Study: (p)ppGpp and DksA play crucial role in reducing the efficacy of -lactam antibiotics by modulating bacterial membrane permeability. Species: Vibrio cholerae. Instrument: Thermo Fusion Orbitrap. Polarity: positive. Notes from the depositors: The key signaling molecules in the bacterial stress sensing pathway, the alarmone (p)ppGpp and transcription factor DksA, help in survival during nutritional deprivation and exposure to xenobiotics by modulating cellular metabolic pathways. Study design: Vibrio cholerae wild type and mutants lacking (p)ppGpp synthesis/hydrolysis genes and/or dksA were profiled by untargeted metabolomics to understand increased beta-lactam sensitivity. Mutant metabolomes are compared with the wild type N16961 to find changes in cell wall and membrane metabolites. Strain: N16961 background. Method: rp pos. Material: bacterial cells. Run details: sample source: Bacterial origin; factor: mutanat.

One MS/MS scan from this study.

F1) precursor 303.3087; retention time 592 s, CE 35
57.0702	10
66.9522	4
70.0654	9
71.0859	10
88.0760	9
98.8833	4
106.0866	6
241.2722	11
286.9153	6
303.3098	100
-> The ion is C18H40NO2+. What was isolated is the M+1 isotope of that ion.
